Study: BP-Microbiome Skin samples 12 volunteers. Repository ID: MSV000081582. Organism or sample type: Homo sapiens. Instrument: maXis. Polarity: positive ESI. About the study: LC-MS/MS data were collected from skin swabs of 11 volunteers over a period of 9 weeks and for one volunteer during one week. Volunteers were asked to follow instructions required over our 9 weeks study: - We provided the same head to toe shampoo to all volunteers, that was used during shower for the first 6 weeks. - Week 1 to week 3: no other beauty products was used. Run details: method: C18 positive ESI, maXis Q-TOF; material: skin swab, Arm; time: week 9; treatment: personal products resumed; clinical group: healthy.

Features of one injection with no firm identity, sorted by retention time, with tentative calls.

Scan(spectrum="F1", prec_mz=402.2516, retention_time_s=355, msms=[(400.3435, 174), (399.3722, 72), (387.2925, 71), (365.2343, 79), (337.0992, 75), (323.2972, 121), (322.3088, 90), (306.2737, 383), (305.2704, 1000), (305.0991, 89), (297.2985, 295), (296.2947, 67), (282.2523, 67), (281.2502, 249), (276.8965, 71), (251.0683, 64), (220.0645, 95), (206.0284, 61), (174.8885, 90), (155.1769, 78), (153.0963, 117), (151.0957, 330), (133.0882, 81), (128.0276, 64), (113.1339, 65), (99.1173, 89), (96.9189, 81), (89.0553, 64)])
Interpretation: Tentative composition C17H40NO7S+. A better scan would help confirm this.

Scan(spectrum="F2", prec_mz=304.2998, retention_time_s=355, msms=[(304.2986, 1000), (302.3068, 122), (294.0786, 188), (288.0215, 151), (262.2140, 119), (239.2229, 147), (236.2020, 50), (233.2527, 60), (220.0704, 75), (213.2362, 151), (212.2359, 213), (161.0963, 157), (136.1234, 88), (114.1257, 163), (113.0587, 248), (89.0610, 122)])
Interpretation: Tentative composition C21H38N+. Some main peaks are unassigned, so the spectrum may be mixed.

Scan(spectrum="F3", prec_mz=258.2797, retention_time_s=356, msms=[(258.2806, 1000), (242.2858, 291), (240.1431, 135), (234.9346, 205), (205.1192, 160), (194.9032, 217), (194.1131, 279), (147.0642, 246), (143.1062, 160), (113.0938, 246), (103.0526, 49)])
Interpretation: Tentative composition C16H36NO+. A better scan would help confirm this. Some main peaks are unassigned, so the spectrum may be mixed.

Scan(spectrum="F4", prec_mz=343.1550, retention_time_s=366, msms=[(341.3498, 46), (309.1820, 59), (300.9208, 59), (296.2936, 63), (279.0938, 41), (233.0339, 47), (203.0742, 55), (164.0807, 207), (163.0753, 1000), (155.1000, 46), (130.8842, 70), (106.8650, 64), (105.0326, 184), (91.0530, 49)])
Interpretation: [M+H]+ of C20H22O5; a weak lead is Di(propylene glycol) dibenzoate, CC(COCC(C)OC(=O)c1ccccc1)OC(=O)c1ccccc1 or something close to it. A better scan would help confirm this. Confidence 0.69.
Chance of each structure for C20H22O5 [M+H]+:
Di(propylene glycol) dibenzoate, CC(COCC(C)OC(=O)c1ccccc1)OC(=O)c1ccccc1 0.46
2-(2-benzoyloxypropoxy)propyl benzoate, CC(COC(=O)c1ccccc1)OCC(C)OC(=O)c1ccccc1 0.07
3-(3-benzoyloxypropoxy)propyl benzoate, O=C(OCCCOCCCOC(=O)c1ccccc1)c1ccccc1 0.07
other 0.40
Peak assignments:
91.0530: C7H7+
105.0326: C7H5O+
163.0753: C10H11O2+

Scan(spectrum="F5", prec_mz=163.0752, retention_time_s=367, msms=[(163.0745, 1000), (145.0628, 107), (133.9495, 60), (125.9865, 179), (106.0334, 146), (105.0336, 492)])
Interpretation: Ion C10H11O2+, likely [M+H]+ of C10H10O2; structure open. Confidence 0.82.
Chance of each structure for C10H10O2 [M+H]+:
Benzoylacetone, CC(=O)CC(=O)c1ccccc1 0.30
1-(7-methoxycyclohepta-1,3,4,6-tetraen-1-yl)ethanone, COC1=CC=C=CC=C1C(C)=O 0.06
Allyl benzoate, C=CCOC(=O)c1ccccc1 0.05
other 0.59
Peak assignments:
105.0336: C7H5O+ loss of C3H6O
163.0745: C10H11O2+ (precursor)

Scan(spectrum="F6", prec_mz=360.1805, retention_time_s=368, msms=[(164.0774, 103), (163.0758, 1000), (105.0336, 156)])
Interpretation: Composition C20H26NO5+; not identified further. A better scan would help confirm this. Confidence 0.91.
Peak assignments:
105.0336: C7H5O+
163.0758: C10H11O2+

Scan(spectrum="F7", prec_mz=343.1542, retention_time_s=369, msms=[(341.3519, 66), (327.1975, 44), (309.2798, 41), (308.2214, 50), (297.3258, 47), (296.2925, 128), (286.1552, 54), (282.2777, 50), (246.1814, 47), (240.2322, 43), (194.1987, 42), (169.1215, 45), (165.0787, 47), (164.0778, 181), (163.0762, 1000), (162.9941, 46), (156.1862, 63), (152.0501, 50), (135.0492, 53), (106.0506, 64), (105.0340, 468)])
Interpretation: Tentatively Di(propylene glycol) dibenzoate, CC(COCC(C)OC(=O)c1ccccc1)OC(=O)c1ccccc1 (C20H22O5, [M+H]+). A better scan would help confirm this. Confidence 0.53.
Chance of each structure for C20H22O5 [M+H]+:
Di(propylene glycol) dibenzoate, CC(COCC(C)OC(=O)c1ccccc1)OC(=O)c1ccccc1 0.53
3-(3-benzoyloxypropoxy)propyl benzoate, O=C(OCCCOCCCOC(=O)c1ccccc1)c1ccccc1 0.09
2-(2-benzoyloxypropoxy)propyl benzoate, CC(COC(=O)c1ccccc1)OCC(C)OC(=O)c1ccccc1 0.07
3-(2-benzoyloxypropoxy)propyl benzoate, CC(COCCCOC(=O)c1ccccc1)OC(=O)c1ccccc1 0.03
other 0.28
Peak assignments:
105.0340: C7H5O+
163.0762: C10H11O2+
169.1215: C10H17O2+

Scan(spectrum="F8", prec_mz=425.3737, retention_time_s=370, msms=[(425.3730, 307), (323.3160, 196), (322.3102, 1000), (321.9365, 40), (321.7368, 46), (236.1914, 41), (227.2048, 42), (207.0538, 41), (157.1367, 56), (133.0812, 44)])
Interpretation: Tentative composition C25H49N2O3+. Class: Carboxylic acids and derivatives. Confidence 0.57.
Chance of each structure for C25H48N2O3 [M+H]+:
CCCCCCCCC=CCCCCCCCC(=O)NCCC[N+](C)(C)CC(=O)[O-] 0.45
other 0.55
Peak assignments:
322.3102: C21H40NO+
425.3730: C25H49N2O3+ (precursor)

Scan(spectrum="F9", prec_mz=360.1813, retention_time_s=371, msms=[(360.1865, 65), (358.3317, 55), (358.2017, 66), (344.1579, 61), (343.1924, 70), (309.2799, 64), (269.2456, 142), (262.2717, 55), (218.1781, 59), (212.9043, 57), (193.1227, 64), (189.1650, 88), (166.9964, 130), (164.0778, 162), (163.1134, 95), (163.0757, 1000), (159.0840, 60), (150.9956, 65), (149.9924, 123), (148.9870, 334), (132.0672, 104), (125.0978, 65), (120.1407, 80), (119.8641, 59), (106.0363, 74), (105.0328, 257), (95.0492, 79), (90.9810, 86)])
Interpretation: Tentative composition C20H26NO5+. Confidence 0.54.
Peak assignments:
95.0492: C6H7O+
105.0328: C7H5O+
163.0757: C10H11O2+
189.1650: C14H21+
193.1227: C12H17O2+

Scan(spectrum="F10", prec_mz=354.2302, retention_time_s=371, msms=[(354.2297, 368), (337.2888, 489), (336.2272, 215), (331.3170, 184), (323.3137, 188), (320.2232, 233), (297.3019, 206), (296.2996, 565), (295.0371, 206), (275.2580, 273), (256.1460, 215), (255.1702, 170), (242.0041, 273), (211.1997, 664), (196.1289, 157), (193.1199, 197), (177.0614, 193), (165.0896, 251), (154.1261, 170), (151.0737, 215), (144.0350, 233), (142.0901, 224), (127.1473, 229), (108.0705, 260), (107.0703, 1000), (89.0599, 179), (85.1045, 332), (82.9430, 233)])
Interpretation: Tentative composition C16H36NO5S+. Another ion of the same compound would help confirm this. Some main peaks are unassigned, so the spectrum may be mixed.

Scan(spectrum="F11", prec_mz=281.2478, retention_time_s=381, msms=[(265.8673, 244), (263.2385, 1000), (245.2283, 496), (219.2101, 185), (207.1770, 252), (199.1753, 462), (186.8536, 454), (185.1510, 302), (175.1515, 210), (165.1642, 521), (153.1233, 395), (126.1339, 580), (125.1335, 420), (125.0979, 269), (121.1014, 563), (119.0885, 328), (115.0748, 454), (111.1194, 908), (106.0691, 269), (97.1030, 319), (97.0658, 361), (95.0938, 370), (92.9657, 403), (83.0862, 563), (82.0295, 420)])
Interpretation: Losses from the precursor: H2O to 263.2385. Small ions: 165.1642 C12H21+, 125.1335 C9H17+, 121.1014 C9H13+, 97.0658 C6H9O+, 83.0862 C6H11+. Formula: undetermined. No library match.

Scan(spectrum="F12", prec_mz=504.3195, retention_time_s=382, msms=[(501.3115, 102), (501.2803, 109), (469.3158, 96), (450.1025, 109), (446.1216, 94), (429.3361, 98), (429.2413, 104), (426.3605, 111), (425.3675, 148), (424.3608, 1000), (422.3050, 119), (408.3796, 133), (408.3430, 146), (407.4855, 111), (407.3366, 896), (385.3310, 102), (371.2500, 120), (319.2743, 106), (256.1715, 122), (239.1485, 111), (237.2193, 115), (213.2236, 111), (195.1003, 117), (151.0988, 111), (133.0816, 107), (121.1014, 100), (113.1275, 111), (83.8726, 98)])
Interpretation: Tentative composition C22H50NO9S+. A better scan would help confirm this.

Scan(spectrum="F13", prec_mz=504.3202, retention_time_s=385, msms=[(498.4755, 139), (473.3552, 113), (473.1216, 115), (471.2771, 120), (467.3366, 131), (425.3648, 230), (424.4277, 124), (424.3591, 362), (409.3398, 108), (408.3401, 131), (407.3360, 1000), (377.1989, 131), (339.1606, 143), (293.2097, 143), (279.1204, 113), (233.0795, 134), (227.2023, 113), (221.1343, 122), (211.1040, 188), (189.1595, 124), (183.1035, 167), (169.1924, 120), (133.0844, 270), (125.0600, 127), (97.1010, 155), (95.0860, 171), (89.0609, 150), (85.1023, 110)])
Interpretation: Tentative composition C22H50NO9S+. A better scan would help confirm this.

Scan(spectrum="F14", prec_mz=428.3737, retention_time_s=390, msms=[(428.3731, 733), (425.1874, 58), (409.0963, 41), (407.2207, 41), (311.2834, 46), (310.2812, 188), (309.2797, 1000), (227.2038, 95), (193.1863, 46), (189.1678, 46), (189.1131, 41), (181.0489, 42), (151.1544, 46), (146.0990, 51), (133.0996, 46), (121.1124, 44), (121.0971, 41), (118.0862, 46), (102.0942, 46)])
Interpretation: Tentative composition C25H50NO4+. Confidence 0.89.
Peak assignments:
118.0862: C5H12NO2+
133.0996: C10H13+
189.1131: C9H17O4+
309.2797: C20H37O2+
428.3731: C25H50NO4+ (precursor)

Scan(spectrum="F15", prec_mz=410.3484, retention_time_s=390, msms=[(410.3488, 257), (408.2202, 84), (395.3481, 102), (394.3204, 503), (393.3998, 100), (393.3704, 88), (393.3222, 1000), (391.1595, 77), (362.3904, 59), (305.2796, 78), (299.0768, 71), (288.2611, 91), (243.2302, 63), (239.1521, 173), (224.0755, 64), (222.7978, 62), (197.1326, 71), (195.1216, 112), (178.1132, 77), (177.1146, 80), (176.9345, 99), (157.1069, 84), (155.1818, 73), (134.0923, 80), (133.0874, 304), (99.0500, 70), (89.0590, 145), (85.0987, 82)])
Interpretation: Composition C21H48NO6+; not identified further. Class: Organooxygen compounds. A better scan would help confirm this. Confidence 0.97.
Peak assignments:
195.1216: C8H19O5+
393.3222: C21H45O6+ loss of NH3
410.3488: C21H48NO6+ (precursor)

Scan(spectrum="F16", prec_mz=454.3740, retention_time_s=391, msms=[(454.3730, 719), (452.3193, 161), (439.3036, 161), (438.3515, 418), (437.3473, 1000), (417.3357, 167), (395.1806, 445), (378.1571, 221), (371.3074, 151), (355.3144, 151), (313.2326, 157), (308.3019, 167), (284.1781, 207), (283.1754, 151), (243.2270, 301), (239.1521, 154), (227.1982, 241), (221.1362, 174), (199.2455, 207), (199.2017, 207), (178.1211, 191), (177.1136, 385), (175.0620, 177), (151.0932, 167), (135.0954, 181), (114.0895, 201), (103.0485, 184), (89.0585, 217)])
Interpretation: Composition C23H52NO7+; not identified further. A better scan would help confirm this. Some main peaks are unassigned, so the spectrum may be mixed.

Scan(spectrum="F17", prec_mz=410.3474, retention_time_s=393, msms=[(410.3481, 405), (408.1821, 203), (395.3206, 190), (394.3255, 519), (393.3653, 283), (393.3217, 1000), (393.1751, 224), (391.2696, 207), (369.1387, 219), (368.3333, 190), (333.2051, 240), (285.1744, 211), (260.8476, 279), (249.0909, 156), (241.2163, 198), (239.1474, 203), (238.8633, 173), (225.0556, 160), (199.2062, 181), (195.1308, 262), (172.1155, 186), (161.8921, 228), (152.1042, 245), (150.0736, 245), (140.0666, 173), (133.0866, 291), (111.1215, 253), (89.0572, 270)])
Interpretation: Composition C21H48NO6+; not identified further. A better scan would help confirm this. Some main peaks are unassigned, so the spectrum may be mixed.

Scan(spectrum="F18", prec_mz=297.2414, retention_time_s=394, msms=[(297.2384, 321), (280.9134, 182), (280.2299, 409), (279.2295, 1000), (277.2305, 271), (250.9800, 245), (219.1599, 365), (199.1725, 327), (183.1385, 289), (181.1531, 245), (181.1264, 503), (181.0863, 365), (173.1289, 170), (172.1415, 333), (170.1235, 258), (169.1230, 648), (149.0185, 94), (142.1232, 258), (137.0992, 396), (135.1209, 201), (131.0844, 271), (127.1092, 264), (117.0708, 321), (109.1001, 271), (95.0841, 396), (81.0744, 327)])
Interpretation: Tentative composition C18H33O3+. Some main peaks are unassigned, so the spectrum may be mixed.

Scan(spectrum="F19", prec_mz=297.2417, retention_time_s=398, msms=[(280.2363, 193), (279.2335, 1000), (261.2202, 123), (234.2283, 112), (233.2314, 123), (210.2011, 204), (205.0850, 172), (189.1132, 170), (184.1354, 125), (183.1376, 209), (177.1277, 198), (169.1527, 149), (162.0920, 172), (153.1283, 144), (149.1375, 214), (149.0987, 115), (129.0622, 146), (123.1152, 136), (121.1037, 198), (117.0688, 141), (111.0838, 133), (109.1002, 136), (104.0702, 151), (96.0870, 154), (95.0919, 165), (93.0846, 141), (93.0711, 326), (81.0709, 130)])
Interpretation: Composition C18H33O3+; not identified further. Some main peaks are unassigned, so the spectrum may be mixed.
